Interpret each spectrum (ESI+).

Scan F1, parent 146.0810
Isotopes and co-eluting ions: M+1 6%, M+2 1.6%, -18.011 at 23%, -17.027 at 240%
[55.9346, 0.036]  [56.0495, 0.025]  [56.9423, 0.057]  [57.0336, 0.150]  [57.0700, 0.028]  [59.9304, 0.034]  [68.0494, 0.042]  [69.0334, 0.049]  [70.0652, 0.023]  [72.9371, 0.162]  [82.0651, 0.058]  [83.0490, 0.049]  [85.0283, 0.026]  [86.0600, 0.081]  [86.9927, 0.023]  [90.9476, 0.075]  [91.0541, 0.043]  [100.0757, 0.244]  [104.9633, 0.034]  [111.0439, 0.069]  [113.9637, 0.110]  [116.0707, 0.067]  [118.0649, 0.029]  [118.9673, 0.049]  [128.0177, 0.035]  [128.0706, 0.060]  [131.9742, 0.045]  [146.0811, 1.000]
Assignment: Ion formula probably C6H12NO3+. (p = 0.58). tR 1.2 min. Collision energy 60.
Assigned peaks: 56.0495 = C3H6N+ (loss of C3H6O3); 57.0336 = C3H5O+ (loss of C3H7NO2); 57.0700 = C4H9+ (loss of C2H3NO3); 68.0494 = C4H6N+ (loss of C2H6O3); 69.0334 = C4H5O+ (loss of C2H7NO2); 70.0652 = C4H8N+ (loss of C2H4O3); 82.0651 = C5H8N+ (loss of CH2O2 + H2O); 83.0490 = C5H7O+ (loss of CH5NO2); 85.0283 = C4H5O2+ (loss of C2H7NO); 86.0600 = C4H8NO+ (loss of C2H4O2); 100.0757 = C5H10NO+ (loss of CH2O2); 111.0439 = C6H7O2+ (loss of H2O + NH3); 116.0707 = C5H10NO2+ (loss of CH2O); 128.0706 = C6H10NO2+ (loss of H2O); 146.0811 = C6H12NO3+ precursor
Candidates for C6H11NO3 [M+H]+, with the chance of each: OCC12COCN1COC2 10%; not listed 90%

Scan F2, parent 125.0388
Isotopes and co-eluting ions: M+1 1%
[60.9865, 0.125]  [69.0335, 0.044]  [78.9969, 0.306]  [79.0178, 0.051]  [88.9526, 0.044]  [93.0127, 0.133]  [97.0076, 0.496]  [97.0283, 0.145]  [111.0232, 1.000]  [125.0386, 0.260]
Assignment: Probably not a sample metabolite as such: aluminium adduct ion, AlC2H10O4+. (p = 0.86). tR 1.2 min. Collision energy 60.

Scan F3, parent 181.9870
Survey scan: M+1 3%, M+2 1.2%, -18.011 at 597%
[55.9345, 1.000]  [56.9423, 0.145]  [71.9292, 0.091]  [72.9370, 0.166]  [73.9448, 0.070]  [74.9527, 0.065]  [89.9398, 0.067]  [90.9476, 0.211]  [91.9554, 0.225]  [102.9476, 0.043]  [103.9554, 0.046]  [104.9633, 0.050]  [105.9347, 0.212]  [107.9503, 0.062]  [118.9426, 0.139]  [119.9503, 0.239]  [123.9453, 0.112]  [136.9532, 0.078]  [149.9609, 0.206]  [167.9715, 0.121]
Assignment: Likely inorganic or metal-containing ion. (p = 0.80). tR 1.3 min. Collision energy 60.

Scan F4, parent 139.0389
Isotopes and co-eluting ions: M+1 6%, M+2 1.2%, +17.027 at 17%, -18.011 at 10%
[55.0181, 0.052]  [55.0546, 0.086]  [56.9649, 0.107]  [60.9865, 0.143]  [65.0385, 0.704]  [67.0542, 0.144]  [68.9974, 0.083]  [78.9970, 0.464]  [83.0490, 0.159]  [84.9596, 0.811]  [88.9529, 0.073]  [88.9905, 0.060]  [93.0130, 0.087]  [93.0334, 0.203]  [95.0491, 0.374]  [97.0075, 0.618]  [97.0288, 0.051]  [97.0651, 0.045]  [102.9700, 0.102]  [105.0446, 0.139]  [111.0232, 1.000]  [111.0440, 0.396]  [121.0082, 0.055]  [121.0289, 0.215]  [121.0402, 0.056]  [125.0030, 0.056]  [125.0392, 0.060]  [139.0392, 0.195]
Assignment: Ion formula probably C7H7O3+. May be an in-source fragment. Much of the strong signal is not assigned to this ion. tR 1.3 min. Collision energy 60.

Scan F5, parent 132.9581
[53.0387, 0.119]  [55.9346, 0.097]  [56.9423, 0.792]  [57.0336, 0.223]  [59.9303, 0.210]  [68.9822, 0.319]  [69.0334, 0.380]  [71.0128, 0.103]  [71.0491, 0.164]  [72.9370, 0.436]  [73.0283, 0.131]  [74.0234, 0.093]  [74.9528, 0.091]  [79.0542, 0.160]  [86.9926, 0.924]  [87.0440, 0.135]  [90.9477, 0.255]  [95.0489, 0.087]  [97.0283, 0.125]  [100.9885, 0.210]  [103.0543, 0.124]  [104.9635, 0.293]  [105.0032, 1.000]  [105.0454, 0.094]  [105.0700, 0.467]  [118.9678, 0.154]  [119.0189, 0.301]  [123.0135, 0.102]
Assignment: Probably not a sample metabolite as such: iron adduct ion, FeC2H5O3+. A better scan would help confirm this. (p = 0.95) The spectrum may be mixed. tR 1.3 min. Collision energy 60.

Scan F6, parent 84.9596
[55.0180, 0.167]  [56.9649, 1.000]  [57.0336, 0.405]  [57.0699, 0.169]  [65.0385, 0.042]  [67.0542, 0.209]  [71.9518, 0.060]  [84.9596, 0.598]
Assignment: Likely inorganic or metal-containing ion. (p = 0.80) The spectrum may be mixed. tR 1.3 min. Collision energy 60.

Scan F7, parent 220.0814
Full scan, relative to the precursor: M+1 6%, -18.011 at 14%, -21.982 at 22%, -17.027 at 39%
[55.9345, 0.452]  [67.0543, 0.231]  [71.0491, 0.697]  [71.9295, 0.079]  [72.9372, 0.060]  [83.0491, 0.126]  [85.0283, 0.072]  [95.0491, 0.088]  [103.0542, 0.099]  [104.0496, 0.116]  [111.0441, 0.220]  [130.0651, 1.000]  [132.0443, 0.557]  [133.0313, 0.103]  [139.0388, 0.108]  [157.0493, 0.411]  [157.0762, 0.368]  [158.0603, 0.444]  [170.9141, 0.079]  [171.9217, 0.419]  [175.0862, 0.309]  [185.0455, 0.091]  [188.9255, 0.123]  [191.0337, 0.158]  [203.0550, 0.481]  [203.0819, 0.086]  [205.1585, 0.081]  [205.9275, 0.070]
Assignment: Likely formula C8H10O6 ([M+NH4]+, ion C8H14NO6+). tR 1.3 min. Collision energy 60.

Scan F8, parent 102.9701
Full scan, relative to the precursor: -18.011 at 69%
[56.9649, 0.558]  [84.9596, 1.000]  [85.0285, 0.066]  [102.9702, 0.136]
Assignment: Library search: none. Formula: undetermined. Losses from the precursor: H2O to 84.9596, CH2O2 to 56.9649. tR 1.3 min. Collision energy 60.

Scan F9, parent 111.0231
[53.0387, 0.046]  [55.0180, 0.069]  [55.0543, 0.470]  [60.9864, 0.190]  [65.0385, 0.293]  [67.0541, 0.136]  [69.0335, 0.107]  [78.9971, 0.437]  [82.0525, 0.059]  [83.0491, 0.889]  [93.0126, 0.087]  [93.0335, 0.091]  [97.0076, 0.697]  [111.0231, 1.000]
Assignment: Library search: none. Formula: undetermined. Losses from the precursor: CH4O to 78.9971. The spectrum may be mixed. tR 1.3 min. Collision energy 60.

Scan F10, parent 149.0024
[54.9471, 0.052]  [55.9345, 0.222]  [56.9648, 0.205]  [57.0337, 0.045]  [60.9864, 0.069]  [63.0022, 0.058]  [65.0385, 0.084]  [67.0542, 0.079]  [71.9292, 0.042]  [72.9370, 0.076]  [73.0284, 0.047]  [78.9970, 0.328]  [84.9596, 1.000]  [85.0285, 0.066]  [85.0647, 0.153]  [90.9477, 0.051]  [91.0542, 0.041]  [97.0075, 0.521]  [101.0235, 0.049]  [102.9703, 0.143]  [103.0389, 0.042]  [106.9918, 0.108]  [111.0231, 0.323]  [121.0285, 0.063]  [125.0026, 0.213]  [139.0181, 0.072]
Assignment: Probably not a sample metabolite as such: calcium adduct ion, CaC5H5N2O+. A better scan would help confirm this. (p = 0.69) The spectrum may be mixed. tR 1.3 min. Collision energy 60.

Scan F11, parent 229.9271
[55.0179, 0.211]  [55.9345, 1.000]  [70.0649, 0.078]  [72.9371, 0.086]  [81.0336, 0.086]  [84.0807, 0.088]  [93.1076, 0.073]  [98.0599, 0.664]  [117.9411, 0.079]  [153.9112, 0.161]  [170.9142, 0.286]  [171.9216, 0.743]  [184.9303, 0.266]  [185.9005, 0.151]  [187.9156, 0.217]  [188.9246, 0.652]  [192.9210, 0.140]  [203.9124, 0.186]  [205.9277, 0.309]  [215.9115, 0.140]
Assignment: Likely inorganic or metal-containing ion. (p = 0.80). tR 1.3 min. Collision energy 60.

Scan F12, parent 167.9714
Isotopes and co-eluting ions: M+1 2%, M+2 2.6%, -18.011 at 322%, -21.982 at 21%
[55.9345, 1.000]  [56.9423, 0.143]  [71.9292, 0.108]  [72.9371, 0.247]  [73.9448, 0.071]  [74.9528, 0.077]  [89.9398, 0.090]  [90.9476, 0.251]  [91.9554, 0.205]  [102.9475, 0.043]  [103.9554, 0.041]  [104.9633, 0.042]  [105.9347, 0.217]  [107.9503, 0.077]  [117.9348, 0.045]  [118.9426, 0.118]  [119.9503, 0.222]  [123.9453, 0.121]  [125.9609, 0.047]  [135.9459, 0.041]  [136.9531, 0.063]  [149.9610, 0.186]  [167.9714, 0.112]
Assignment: Likely inorganic or metal-containing ion. (p = 0.80). tR 1.3 min. Collision energy 60.

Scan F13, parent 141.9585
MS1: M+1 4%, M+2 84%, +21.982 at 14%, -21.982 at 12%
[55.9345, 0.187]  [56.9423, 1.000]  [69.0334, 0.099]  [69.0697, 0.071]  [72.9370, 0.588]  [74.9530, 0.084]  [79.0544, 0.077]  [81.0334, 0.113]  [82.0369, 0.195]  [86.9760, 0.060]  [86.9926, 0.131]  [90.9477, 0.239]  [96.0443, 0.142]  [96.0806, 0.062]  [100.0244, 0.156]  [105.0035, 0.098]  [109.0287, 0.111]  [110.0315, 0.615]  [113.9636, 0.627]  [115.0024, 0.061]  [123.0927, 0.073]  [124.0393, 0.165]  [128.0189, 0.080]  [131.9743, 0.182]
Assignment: Likely inorganic or metal-containing ion. (p = 0.80). tR 1.3 min. Collision energy 60.

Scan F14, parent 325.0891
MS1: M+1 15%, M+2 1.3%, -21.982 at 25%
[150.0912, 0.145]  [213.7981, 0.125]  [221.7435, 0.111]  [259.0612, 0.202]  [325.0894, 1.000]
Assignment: Ion formula C13H18NaO8+; adduct and structure open. Another ion of the same compound would help confirm this. tR 1.3 min. Collision energy 60.

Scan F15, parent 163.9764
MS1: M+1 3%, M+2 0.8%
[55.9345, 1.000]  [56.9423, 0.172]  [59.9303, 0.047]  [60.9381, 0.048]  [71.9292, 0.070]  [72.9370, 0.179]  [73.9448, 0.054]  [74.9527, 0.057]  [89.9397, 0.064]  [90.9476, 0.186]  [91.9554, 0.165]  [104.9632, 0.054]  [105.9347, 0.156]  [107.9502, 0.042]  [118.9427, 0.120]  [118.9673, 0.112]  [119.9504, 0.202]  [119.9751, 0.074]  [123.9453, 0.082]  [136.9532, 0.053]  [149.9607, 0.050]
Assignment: Likely inorganic or metal-containing ion. (p = 0.80). tR 1.3 min. Collision energy 60.

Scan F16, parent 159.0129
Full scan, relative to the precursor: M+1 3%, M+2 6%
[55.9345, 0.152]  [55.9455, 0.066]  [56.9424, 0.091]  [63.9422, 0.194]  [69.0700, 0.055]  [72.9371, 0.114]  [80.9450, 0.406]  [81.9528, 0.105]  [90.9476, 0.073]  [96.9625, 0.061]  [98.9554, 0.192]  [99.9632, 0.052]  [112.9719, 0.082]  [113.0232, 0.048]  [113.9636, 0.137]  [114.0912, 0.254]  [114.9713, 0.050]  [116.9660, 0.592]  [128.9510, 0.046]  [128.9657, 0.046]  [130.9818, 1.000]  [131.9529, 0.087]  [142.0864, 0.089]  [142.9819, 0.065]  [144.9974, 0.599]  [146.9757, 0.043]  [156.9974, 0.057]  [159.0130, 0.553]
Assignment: Likely inorganic or metal-containing ion. (p = 0.80). tR 1.3 min. Collision energy 60.

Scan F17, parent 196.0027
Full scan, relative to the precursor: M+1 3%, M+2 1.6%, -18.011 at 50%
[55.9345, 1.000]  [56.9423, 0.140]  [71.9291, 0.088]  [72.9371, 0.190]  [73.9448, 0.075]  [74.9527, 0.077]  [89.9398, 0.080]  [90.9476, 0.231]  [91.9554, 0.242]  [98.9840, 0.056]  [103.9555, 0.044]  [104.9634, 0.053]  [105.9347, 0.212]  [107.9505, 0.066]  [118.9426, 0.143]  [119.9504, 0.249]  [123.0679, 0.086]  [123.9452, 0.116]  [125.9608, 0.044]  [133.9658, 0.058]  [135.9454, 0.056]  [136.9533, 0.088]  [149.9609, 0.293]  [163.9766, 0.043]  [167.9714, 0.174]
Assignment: Likely inorganic or metal-containing ion. (p = 0.80). tR 1.3 min. Collision energy 60.

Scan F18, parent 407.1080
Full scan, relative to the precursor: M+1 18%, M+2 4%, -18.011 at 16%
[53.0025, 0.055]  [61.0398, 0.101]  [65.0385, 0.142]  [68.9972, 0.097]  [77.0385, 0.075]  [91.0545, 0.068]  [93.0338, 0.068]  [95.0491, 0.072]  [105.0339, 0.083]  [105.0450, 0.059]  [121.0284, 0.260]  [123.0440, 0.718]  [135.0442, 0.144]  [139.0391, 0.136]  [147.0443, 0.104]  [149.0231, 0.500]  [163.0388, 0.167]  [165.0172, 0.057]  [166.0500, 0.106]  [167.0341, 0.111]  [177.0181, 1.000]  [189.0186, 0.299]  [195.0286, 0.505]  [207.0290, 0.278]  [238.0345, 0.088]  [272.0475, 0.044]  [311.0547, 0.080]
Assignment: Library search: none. Formula candidates: C18H19N2O9+ (score 0.89, explains 97%). The first would be C18H18N2O9 as [M+H]+. If C18H19N2O9+: peaks explained: 311.0547 C17H11O6+, 238.0345 C10H8NO6+, 207.0290 C10H7O5+, 195.0286 C9H7O5+, 177.0181 C9H5O4+, 167.0341 C8H7O4+, 166.0500 C8H8NO3+, 165.0172 C8H5O4+, 163.0388 C9H7O3+, 149.0231 C8H5O3+, 147.0443 C9H7O2+, 139.0391 C7H7O3+, 135.0442 C8H7O2+, 123.0440 C7H7O2+, 121.0284 C7H5O2+, 105.0450 C6H5N2+, 105.0339 C7H5O+, 95.0491 C6H7O+, 93.0338 C6H5O+, 91.0545 C7H7+, 77.0385 C6H5+, 68.9972 C3HO2+, 65.0385 C5H5+, 53.0025 C3HO+. tR 1.3 min. Collision energy 60.

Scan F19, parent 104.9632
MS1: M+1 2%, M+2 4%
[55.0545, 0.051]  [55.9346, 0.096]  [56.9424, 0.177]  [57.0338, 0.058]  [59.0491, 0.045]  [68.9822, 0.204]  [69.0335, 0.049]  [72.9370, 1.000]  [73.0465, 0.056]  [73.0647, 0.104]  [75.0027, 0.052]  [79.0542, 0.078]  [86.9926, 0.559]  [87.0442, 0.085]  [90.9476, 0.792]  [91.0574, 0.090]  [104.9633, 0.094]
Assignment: Likely inorganic or metal-containing ion. (p = 0.80). tR 1.3 min. Collision energy 60.

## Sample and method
Source: Quercus ilex
Acquired on: Thermo Q Exactive Orbitrap
Study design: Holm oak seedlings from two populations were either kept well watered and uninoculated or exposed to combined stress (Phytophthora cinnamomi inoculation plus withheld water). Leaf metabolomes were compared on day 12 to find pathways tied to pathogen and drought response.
Time: day 12
Treatment: control (watered, not inoculated)
Material: leaf
Method: positive mode
This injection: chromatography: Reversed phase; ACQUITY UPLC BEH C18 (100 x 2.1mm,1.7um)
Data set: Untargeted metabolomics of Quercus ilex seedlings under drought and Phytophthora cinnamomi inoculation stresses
